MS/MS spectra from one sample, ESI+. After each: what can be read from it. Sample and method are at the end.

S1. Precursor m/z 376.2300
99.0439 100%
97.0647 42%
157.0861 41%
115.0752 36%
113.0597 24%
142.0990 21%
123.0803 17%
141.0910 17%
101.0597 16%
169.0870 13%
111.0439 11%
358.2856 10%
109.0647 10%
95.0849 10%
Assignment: Formula candidates: C16H35NNaO7+ (score 0.78, explains 90%). The first would be C16H35NO7 as [M+Na]+. Under C16H35NNaO7+: fragment formulas: 169.0870 C9H13O3+, 157.0861 C8H13O3+, 141.0910 C8H13O2+, 123.0803 C8H11O+, 115.0752 C6H11O2+, 113.0597 C6H9O2+, 111.0439 C6H7O2+, 109.0647 C7H9O+, 101.0597 C5H9O2+, 99.0439 C5H7O2+, 97.0647 C6H9O+, 95.0849 C7H11+. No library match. Retention time: 6.4 min.

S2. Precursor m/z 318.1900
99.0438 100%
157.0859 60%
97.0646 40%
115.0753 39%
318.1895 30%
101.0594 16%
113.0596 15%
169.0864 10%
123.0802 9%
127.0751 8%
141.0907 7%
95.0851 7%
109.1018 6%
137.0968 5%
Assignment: Likely formula C15H24O6 ([M+NH4]+, ion C15H28NO6+). Estimated probability 0.87. Retention time: 6.4 min.
Peaks:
95.0851 = C7H11+
97.0646 = C6H9O+
99.0438 = C5H7O2+
101.0594 = C5H9O2+
109.1018 = C8H13+
113.0596 = C6H9O2+
115.0753 = C6H11O2+
123.0802 = C8H11O+
127.0751 = C7H11O2+
137.0968 = C9H13O+
141.0907 = C8H13O2+
157.0859 = C8H13O3+
169.0864 = C9H13O3+
318.1895 = C15H28NO6+ precursor
Structure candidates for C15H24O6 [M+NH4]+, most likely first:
CC=COC1C(C2COC(C)(C)O2)OC2OC(C)(C)OC21, p=11%
none of these, p=89%

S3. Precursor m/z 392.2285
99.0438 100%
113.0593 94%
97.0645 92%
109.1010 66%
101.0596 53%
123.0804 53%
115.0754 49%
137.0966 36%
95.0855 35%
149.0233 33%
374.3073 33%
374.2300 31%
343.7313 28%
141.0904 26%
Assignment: Fragments with one fitting formula: 137.0966 C9H13O+, 123.0804 C8H11O+, 115.0754 C6H11O2+, 109.1010 C8H13+, 101.0596 C5H9O2+, 95.0855 C7H11+. Formula candidates: C18H34NO8+ (score 0.41, explains 68%). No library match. Retention time: 6.4 min.

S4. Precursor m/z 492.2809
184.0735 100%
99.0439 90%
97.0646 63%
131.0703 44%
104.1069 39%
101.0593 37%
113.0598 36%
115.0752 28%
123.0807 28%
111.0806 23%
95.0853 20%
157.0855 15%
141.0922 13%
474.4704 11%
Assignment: Fragments with one fitting formula: 131.0703 C6H11O3+, 123.0807 C8H11O+, 113.0598 C6H9O2+, 111.0806 C7H11O+, 104.1069 C5H14NO+, 95.0853 C7H11+. Possible markers: 104.1069 (choline). Formula: undetermined. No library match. Retention time: 6.5 min.

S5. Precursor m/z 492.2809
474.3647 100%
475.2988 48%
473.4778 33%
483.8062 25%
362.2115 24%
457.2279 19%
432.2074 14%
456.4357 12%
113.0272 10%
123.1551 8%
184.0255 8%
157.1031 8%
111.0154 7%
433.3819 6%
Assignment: Tentative composition C23H42NO10+. A better scan would help confirm this. Retention time: 6.5 min.

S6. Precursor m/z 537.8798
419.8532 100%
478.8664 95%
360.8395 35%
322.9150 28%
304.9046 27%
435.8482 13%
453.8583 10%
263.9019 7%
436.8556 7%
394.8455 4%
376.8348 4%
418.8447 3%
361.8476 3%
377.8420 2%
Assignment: Likely inorganic or metal-containing ion. Estimated probability 0.80. Retention time: 6.5 min.

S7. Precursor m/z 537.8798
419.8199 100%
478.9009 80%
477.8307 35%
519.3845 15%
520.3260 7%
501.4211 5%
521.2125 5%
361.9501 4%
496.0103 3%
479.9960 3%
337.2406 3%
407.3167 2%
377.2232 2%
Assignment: Likely inorganic or metal-containing ion. A better scan would help confirm this. Estimated probability 0.78. Retention time: 6.5 min.

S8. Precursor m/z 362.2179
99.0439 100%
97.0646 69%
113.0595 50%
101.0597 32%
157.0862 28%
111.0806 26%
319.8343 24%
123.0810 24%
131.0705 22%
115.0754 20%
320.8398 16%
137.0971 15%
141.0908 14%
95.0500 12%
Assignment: Likely formula C17H28O7 ([M+NH4]+, ion C17H32NO7+). Estimated probability 0.77. Retention time: 6.5 min.
Peaks:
95.0500 = C6H7O+
97.0646 = C6H9O+
99.0439 = C5H7O2+
101.0597 = C5H9O2+
111.0806 = C7H11O+
113.0595 = C6H9O2+
115.0754 = C6H11O2+
123.0810 = C8H11O+
131.0705 = C6H11O3+
137.0971 = C9H13O+
141.0908 = C8H13O2+
157.0862 = C8H13O3+

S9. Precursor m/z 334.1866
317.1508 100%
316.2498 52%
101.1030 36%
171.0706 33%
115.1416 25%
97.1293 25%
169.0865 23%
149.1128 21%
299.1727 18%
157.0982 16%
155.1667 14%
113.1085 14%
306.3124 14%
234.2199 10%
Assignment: Tentative composition C15H28NO7+. A better scan would help confirm this. Retention time: 6.5 min.

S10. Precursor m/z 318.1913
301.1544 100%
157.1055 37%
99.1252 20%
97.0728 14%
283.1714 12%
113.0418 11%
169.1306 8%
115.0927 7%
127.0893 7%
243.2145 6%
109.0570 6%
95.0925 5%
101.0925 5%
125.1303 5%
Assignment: Composition C15H28NO6+; not identified further. A better scan would help confirm this. Retention time: 6.6 min.

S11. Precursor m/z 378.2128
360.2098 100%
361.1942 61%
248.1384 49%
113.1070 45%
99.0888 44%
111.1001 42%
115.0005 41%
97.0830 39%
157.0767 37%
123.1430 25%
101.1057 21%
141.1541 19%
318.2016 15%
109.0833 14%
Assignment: Fragments with one fitting formula: 157.0767 C10H9N2+, 113.1070 C6H13N2+. Formula: undetermined. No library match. Retention time: 6.6 min.

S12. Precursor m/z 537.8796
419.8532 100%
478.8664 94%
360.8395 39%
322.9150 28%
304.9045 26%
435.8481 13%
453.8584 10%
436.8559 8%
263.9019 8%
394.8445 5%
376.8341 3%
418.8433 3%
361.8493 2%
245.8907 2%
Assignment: Likely inorganic or metal-containing ion. Estimated probability 0.80. Retention time: 6.7 min.

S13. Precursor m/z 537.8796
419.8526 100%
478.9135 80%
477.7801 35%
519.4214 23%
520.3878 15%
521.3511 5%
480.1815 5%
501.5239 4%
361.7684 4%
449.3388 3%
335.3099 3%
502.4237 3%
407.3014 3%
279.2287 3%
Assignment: Likely inorganic or metal-containing ion. A better scan would help confirm this. Estimated probability 0.78. Retention time: 6.7 min.

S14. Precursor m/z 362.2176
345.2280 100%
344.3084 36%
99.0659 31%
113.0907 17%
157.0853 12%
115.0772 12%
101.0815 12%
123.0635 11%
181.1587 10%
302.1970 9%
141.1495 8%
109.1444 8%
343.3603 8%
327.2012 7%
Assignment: Composition C17H32NO7+; not identified further. A better scan would help confirm this. Retention time: 6.7 min.

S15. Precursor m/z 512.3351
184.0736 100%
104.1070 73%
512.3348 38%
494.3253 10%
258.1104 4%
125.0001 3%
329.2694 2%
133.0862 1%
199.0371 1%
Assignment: Tentatively the lipid LPC 16:0;O (C24H50NO8P, [M+H]+). Estimated probability 0.97. Retention time: 6.7 min.
Peaks:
104.1070 = C5H14NO+
184.0736 = C5H15NO4P+
258.1104 = C8H21NO6P+
494.3253 = C24H49NO7P+ loss of H2O
512.3348 = C24H51NO8P+ precursor

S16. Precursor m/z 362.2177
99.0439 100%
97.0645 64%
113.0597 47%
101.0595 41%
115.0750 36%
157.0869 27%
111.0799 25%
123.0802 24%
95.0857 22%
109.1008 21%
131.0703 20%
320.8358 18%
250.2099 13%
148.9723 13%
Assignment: Likely formula C17H28O7 ([M+NH4]+, ion C17H32NO7+). Estimated probability 0.78. Retention time: 6.8 min.
Peaks:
95.0857 = C7H11+
97.0645 = C6H9O+
99.0439 = C5H7O2+
101.0595 = C5H9O2+
109.1008 = C8H13+
111.0799 = C7H11O+
113.0597 = C6H9O2+
115.0750 = C6H11O2+
123.0802 = C8H11O+
131.0703 = C6H11O3+
148.9723 = C3HO7+
157.0869 = C8H13O3+

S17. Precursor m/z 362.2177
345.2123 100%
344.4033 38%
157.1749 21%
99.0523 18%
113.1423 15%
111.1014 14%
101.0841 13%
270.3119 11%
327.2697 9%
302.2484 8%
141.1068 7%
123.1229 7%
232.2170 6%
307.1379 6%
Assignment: Composition C17H32NO7+; not identified further. A better scan would help confirm this. Retention time: 6.8 min.

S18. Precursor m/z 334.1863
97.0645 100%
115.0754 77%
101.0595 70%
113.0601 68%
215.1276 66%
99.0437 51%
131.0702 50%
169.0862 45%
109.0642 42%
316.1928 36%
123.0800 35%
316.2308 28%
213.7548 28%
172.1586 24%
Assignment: Tentative composition C15H28NO7+. The call may need more than this one scan. Estimated probability 0.80. Retention time: 6.8 min.
Peaks:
97.0645 = C6H9O+
99.0437 = C5H7O2+
101.0595 = C5H9O2+
109.0642 = C7H9O+
113.0601 = C6H9O2+
115.0754 = C6H11O2+
123.0800 = C8H11O+
131.0702 = C6H11O3+
169.0862 = C9H13O3+
215.1276 = C11H19O4+

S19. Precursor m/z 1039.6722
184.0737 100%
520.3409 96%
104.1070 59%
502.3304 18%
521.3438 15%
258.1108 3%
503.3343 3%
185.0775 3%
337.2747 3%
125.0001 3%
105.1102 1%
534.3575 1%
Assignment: Tentative composition C52H101N2O14P2+. Likely class: Glycerophospholipids. Estimated probability 0.84. Retention time: 6.9 min.
Peaks:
104.1070 = C5H14NO+
184.0737 = C5H15NO4P+

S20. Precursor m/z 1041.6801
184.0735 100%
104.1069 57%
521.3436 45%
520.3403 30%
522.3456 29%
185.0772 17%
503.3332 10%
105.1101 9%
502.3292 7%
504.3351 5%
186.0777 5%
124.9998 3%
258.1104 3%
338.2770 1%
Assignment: Tentative composition C52H101N2O14P2+. What was isolated is the M+2 isotope of that ion. Estimated probability 0.78. Retention time: 6.9 min.

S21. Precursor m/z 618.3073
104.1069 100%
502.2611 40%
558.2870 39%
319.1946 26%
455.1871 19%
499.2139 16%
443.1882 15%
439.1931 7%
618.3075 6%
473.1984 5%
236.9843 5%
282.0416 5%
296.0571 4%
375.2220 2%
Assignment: Precursor loses C2H4O2 to 558.2870. Fragments with one fitting formula: 104.1069 C5H14NO+. Possible markers: 104.1069 (choline). Formula: undetermined. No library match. Retention time: 7.0 min.

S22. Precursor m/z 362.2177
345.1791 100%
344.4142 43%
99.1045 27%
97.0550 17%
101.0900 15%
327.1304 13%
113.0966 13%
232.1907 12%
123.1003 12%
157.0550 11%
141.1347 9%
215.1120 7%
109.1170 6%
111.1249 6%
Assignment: Composition C17H32NO7+; not identified further. A better scan would help confirm this. Retention time: 7.1 min.

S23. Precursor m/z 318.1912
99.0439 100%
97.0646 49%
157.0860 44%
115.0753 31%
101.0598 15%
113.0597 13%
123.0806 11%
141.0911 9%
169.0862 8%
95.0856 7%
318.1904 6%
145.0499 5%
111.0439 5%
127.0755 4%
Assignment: Likely formula C15H24O6 ([M+NH4]+, ion C15H28NO6+). Estimated probability 0.87. Retention time: 7.1 min.
Peaks:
95.0856 = C7H11+
97.0646 = C6H9O+
99.0439 = C5H7O2+
101.0598 = C5H9O2+
111.0439 = C6H7O2+
113.0597 = C6H9O2+
115.0753 = C6H11O2+
123.0806 = C8H11O+
141.0911 = C8H13O2+
145.0499 = C6H9O4+
157.0860 = C8H13O3+
169.0862 = C9H13O3+
318.1904 = C15H28NO6+ precursor
Structure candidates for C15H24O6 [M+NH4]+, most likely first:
CC=COC1C(C2COC(C)(C)O2)OC2OC(C)(C)OC21, p=11%
none of these, p=89%

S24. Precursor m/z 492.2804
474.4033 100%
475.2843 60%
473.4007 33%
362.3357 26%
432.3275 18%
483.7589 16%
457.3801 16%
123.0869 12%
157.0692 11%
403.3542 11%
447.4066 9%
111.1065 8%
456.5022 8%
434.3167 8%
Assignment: Composition C23H42NO10+; not identified further. A better scan would help confirm this. Retention time: 7.2 min.

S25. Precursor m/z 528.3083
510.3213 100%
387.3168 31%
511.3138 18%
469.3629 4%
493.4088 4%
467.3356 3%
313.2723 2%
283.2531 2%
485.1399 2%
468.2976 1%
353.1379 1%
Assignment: Composition C27H47NO7P+; not identified further. A better scan would help confirm this. Retention time: 7.2 min.

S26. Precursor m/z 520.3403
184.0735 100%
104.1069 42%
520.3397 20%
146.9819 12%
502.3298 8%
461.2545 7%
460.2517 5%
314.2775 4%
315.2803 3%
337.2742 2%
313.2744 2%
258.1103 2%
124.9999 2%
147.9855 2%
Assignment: Tentatively the lipid LPC 18:2 (C26H50NO7P, [M+H]+). Estimated probability 0.60. Retention time: 7.3 min.
Peaks:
104.1069 = C5H14NO+
184.0735 = C5H15NO4P+
502.3298 = C26H49NO6P+ loss of H2O
520.3397 = C26H51NO7P+ precursor

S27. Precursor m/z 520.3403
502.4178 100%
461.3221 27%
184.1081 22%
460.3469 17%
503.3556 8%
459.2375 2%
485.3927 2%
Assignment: Composition C26H51NO7P+; not identified further. A better scan would help confirm this. Some main peaks are unassigned, so the spectrum may be mixed. Retention time: 7.3 min.

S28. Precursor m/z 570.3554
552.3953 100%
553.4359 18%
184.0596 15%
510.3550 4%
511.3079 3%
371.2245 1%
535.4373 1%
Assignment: Composition C30H53NO7P+; not identified further. A better scan would help confirm this. Some main peaks are unassigned, so the spectrum may be mixed. Retention time: 7.3 min.

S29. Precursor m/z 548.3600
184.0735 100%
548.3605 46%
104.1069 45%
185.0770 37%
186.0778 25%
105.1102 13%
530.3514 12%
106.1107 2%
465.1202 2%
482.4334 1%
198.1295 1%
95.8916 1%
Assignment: Precursor loses H2O to 530.3514. Fragments with one fitting formula: 104.1069 C5H14NO+. Possible markers: 104.1069 (choline). Formula: undetermined. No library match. Retention time: 7.4 min.

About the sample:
Mass spectrometer: LTQ Velos ETD
This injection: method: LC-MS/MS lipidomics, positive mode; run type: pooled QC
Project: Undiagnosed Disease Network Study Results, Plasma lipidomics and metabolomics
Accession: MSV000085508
